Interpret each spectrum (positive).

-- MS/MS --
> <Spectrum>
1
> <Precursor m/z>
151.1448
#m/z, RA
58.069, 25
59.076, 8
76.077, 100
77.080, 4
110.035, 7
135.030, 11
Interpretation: Tentative composition C6H19N2O2+. The call may need more than this one scan. Confidence 0.84. tR 16 s.
Peak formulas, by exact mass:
m/z 76.077 C3H10NO+ loss of C3H9NO

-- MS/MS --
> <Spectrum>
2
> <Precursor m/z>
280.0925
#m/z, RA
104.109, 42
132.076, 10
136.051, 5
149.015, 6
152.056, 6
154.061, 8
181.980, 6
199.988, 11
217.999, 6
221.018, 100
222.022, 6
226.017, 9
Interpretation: Ion formula C8H20NNaO6P+; adduct and structure open. This scan alone may not settle the call. tR 16 s.

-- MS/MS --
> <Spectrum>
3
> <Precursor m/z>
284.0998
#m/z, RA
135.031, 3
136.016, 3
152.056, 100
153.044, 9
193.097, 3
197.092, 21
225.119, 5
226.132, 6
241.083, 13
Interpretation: [M+H]+ of C10H13N5O5; a weak lead is Guanosine, Nc1nc2c(ncn2C2OC(CO)C(O)C2O)c(=O)[nH]1 or something close to it. Confidence 0.50. tR 23 s.
Ranked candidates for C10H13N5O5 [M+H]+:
9% Guanosine, Nc1nc2c(ncn2C2OC(CO)C(O)C2O)c(=O)[nH]1
4% Nc1[nH]c(=O)nc2c1ncn2C1(O)C(O)COC1CO
87% something else
Peak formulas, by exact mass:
m/z 152.056 C4H10NO5+
m/z 197.092 C7H11N5O2+•

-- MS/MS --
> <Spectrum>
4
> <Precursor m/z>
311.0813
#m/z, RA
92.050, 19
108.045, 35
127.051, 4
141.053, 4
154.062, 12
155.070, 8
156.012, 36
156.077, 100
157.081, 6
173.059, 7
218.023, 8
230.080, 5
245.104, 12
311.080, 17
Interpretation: Likely Sulfadimethoxine, COc1cc(NS(=O)(=O)c2ccc(N)cc2)nc(OC)n1 (C12H14N4O4S, [M+H]+). Class: Benzene and substituted derivatives. Confidence 0.79. tR 262 s.
Ranked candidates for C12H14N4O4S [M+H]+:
79% Sulfadimethoxine, COc1cc(NS(=O)(=O)c2ccc(N)cc2)nc(OC)n1
9% sulphamoprine, COc1cc(OC)nc(NS(=O)(=O)c2ccc(N)cc2)n1
5% Sulfadoxine, COc1ncnc(NS(=O)(=O)c2ccc(N)cc2)c1OC
7% something else
Peak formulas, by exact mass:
m/z 92.050 C6H6N+
m/z 108.045 C6H6NO+
m/z 154.062 C6H8N3O2+
m/z 156.012 C6H6NO2S+
m/z 156.077 C6H10N3O2+
m/z 218.023 C6H8N3O4S+ loss of C6H7N
m/z 245.104 C12H13N4O2+ loss of H2O2S
m/z 311.080 precursor

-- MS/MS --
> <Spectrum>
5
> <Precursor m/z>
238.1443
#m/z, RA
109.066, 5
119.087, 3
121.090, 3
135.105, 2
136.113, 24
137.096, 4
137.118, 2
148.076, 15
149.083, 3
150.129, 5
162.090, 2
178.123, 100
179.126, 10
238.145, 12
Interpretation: C13H20NO3+; most likely C13H19NO3 as [M+H]+. No structure assigned. Confidence 0.86. tR 330 s.
Peak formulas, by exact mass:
m/z 109.066 C7H9O+
m/z 136.113 C9H14N+
m/z 150.129 C10H16N+ loss of C3H4O3
m/z 178.123 C11H16NO+ loss of C2H4O2
m/z 238.145 precursor

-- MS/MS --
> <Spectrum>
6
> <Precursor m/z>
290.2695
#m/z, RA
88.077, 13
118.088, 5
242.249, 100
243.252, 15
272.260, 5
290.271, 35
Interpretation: C16H36NO3+; most likely C16H35NO3 as [M+H]+. No structure assigned. Confidence 0.81. tR 350 s.
Ranked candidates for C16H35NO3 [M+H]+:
46% N,N-bis(2-hydroxyethyl)dodecan-1-amine oxide, CCCCCCCCCCCC[N+]([O-])(CCO)CCO
54% something else
Peak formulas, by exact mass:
m/z 88.077 C4H10NO+
m/z 118.088 C5H12NO2+
m/z 242.249 C15H32NO+ loss of CH4O2
m/z 272.260 C16H34NO2+ loss of H2O
m/z 290.271 precursor

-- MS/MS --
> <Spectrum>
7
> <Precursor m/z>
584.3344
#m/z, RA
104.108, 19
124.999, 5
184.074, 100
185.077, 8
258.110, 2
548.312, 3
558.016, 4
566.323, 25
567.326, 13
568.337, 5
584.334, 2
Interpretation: Candidate ion formulas, none certain: C32H46N3O7+ (78% of fragment height). Fragments with one fitting formula: 104.108 C5H14NO+. Often a marker: 104.108 (choline); isomers are possible. tR 370 s.

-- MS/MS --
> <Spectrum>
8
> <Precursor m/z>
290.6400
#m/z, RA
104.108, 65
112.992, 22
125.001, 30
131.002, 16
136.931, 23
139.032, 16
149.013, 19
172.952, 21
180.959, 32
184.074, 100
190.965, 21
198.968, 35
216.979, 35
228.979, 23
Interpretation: Not annotated. tR 392 s.

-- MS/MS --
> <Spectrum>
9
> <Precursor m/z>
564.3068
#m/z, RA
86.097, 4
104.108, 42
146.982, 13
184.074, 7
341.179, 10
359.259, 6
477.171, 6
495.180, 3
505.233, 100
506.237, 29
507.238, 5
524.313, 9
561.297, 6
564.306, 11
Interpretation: Likely the lipid LPC 20:5 (C28H48NO7P, [M+Na]+). This ion alone may not settle the call. Confidence 0.77. tR 393 s.
Peak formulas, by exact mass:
m/z 104.108 C5H14NO+
m/z 146.982 C2H5NaO4P+
m/z 505.233 C25H39NaO7P+ loss of C3H9N
m/z 564.306 precursor

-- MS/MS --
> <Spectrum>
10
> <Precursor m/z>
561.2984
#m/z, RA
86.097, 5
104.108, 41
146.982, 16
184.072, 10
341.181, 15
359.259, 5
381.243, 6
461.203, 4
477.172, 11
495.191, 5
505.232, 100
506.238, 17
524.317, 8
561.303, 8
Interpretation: Fragments with one fitting formula: 104.108 C5H14NO+, 86.097 C5H12N+. Often a marker: 104.108 (choline); isomers are possible. tR 393 s.

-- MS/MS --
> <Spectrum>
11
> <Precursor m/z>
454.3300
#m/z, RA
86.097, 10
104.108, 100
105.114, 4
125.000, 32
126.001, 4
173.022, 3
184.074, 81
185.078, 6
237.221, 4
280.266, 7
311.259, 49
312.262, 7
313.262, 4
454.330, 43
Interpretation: Likely the lipid LPC O-14:0 (C22H48NO6P, [M+H]+). Confidence 0.78. tR 394 s.
Peak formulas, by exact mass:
m/z 86.097 C5H12N+
m/z 104.108 C5H14NO+
m/z 311.259 C19H35O3+
m/z 454.330 precursor

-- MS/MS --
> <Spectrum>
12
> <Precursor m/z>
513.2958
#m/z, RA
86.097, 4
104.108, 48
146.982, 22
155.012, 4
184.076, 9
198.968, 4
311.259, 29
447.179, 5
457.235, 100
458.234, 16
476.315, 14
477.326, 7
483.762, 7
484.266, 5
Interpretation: Mass differences fit C4H8 to 457.235. Fragments with one fitting formula: 104.108 C5H14NO+. Often a marker: 104.108 (choline); isomers are possible. tR 396 s.

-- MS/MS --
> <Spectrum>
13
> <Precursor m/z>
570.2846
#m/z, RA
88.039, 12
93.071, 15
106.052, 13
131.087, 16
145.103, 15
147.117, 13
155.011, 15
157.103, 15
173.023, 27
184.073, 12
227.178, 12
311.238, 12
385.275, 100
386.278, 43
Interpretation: Tentatively the lipid LPS 22:6 (C28H44NO9P, [M+H]+). Confidence 0.59. tR 402 s.
Peak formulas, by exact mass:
m/z 88.039 C3H6NO2+
m/z 93.071 C7H9+
m/z 145.103 C11H13+
m/z 147.117 C11H15+
m/z 155.011 C3H8O5P+
m/z 157.103 C12H13+

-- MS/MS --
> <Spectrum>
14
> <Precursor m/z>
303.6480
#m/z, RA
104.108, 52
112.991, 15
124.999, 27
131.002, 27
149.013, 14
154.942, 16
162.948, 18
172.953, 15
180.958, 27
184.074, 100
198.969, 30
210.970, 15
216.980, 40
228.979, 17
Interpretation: Unassigned. tR 410 s.

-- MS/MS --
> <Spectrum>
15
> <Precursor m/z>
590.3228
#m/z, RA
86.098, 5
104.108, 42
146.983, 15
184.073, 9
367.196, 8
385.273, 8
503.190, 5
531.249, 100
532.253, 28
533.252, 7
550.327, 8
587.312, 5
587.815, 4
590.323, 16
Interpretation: Tentatively the lipid LPC 22:6 (C30H50NO7P, [M+Na]+). Confidence 0.61. tR 411 s.
Peak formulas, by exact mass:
m/z 104.108 C5H14NO+
m/z 146.983 C2H5NaO4P+
m/z 531.249 C27H41NaO7P+ loss of C3H9N
m/z 590.323 precursor

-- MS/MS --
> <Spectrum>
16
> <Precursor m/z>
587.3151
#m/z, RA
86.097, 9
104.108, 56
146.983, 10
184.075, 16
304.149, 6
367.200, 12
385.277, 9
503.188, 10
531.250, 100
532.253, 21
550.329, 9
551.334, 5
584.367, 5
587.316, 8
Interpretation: Fragments with one fitting formula: 104.108 C5H14NO+, 86.097 C5H12N+. Often a marker: 104.108 (choline); isomers are possible. tR 411 s.

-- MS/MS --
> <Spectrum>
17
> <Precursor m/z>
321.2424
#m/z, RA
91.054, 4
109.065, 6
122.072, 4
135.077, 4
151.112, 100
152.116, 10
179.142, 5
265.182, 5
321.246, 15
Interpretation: C20H33O3+; most likely C20H32O3 as [M+H]+. No structure assigned. Confidence 0.88. tR 429 s.
Ranked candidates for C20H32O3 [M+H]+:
58% 11-(3,4-dimethyl-5-propylfuran-2-yl)undec-10-enoic acid, CCCc1oc(C=CCCCCCCCCC(=O)O)c(C)c1C
42% something else
Peak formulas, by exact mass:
m/z 109.065 C7H9O+
m/z 151.112 C10H15O+
m/z 265.182 C16H25O3+ loss of C4H8
m/z 321.246 precursor

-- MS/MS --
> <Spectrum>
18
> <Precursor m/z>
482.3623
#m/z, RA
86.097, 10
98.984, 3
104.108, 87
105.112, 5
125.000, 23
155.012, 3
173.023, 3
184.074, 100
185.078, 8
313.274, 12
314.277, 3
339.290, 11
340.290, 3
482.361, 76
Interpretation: Likely the lipid LPC O-16:0 (C24H52NO6P, [M+H]+). Confidence 0.74. tR 430 s.
Peak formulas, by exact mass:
m/z 86.097 C5H12N+
m/z 104.108 C5H14NO+
m/z 125.000 C2H6O4P+
m/z 313.274 C19H37O3+
m/z 339.290 C21H39O3+
m/z 482.361 precursor

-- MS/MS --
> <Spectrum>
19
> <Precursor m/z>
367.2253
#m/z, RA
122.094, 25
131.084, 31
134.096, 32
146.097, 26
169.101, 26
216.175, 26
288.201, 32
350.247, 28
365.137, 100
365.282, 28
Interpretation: Tentative composition C22H32NaO3+. This scan alone may not settle the call. Some main peaks are unassigned, so the spectrum may be mixed. tR 438 s.

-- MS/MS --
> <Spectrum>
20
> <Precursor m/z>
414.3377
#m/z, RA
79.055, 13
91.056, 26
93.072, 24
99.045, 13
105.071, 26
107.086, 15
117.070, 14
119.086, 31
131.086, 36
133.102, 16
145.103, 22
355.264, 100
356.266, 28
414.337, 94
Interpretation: Likely the lipid FA 22:6 ester of choline (C27H44NO2, [M]+). Confidence 0.73. tR 443 s.
Peak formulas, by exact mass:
m/z 79.055 C6H7+
m/z 99.045 C5H7O2+
m/z 105.071 C8H9+
m/z 107.086 C8H11+
m/z 117.070 C9H9+
m/z 119.086 C9H11+
m/z 131.086 C10H11+
m/z 133.102 C10H13+
m/z 145.103 C11H13+
m/z 355.264 C24H35O2+ loss of C3H9N
m/z 414.337 precursor

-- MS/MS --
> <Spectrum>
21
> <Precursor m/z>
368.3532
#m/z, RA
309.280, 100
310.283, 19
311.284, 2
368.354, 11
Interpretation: Tentatively the lipid FA 18:1 ester of choline (C23H46NO2, [M]+). Confidence 0.64. tR 471 s.
Peak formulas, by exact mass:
m/z 309.280 C20H37O2+ loss of C3H9N
m/z 368.354 precursor

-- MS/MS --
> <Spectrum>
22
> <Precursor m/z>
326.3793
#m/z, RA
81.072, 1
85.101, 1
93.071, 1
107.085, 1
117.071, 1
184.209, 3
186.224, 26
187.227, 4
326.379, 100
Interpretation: Ion formula C22H48N+; adduct and structure open. This scan alone may not settle the call. tR 475 s.

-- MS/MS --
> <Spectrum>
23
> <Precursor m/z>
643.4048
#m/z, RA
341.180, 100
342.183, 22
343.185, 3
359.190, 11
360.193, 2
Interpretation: Unknown. tR 489 s.

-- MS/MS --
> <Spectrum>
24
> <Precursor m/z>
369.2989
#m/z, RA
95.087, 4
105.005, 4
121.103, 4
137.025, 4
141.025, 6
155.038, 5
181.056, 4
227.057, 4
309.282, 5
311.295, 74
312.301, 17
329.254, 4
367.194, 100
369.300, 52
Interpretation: Ion formula C20H42NaO4+; adduct and structure open. This ion alone may not settle the call. tR 507 s.

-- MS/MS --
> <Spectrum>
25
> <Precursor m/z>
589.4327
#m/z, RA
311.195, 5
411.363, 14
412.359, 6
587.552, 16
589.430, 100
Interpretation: Tentative composition C30H62NaO9+. This ion alone may not settle the call. tR 511 s.

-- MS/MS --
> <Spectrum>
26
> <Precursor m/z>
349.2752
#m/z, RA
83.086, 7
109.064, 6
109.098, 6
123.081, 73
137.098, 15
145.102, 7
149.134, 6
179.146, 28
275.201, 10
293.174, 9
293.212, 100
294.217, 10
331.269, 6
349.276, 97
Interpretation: C22H37O3+; most likely C22H36O3 as [M+H]+. No structure assigned. Confidence 0.81. tR 520 s.
Ranked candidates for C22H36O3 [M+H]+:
30% CCCC=Cc1oc(CCCCCCCCCCC(=O)O)c(C)c1C
70% something else
Peak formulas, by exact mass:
m/z 83.086 C6H11+
m/z 123.081 C8H11O+
m/z 137.098 C9H13O+
m/z 145.102 C11H13+
m/z 149.134 C11H17+
m/z 275.201 C18H27O2+ loss of C4H10O
m/z 293.212 C18H29O3+ loss of C4H8
m/z 349.276 precursor

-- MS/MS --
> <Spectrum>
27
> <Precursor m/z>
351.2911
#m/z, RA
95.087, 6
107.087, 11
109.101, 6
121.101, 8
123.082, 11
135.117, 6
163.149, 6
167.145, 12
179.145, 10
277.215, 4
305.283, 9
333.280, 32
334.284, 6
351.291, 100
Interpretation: [M+H]+ of C22H38O3; a weak lead is 3,4-Dimethyl-5-pentyl-2-furanundecanoic acid, CCCCCc1oc(CCCCCCCCCCC(=O)O)c(C)c1C or something close to it. Confidence 0.52. tR 552 s.
Ranked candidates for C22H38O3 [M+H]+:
41% 3,4-Dimethyl-5-pentyl-2-furanundecanoic acid, CCCCCc1oc(CCCCCCCCCCC(=O)O)c(C)c1C
4% 11-(5-hexyl-4-methylfuran-2-yl)undecanoic acid, CCCCCCc1oc(CCCCCCCCCCC(=O)O)cc1C
55% something else
Peak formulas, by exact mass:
m/z 95.087 C7H11+
m/z 107.087 C8H11+
m/z 109.101 C8H13+
m/z 123.082 C8H11O+
m/z 135.117 C10H15+
m/z 163.149 C12H19+
m/z 167.145 C11H19O+
m/z 179.145 C12H19O+
m/z 333.280 C22H37O2+ loss of H2O
m/z 351.291 precursor

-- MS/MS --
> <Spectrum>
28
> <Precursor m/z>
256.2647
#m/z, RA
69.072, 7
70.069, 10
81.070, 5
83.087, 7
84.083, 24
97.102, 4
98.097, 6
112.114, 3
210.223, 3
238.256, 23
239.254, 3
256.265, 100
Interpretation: Ion formula C16H34NO+; adduct and structure open. This scan alone may not settle the call. tR 556 s.

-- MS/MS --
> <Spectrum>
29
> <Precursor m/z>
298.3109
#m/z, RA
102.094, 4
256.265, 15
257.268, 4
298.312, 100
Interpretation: C19H40NO+; most likely C19H39NO as [M+H]+. No structure assigned. This scan alone may not settle the call. Confidence 0.86. tR 556 s.
Ranked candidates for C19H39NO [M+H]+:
36% Hexadecanoic acid propylamide, CCCCCCCCCCCCCCCC(=O)NCCC
5% Palmitoylisopropylamide, CCCCCCCCCCCCCCCC(=O)NC(C)C
59% something else
Peak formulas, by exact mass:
m/z 256.265 C16H34NO+ loss of C3H6
m/z 298.312 precursor

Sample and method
Source given for the study: food metagenome
Acquired on: maXis
Preparation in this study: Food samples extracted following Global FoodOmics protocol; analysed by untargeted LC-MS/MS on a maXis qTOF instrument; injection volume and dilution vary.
Method: dilution 5x
Material: kaplin smelt 18
Dataset: GFOP - subsets - Qemistree
Tags: food, global foodomics
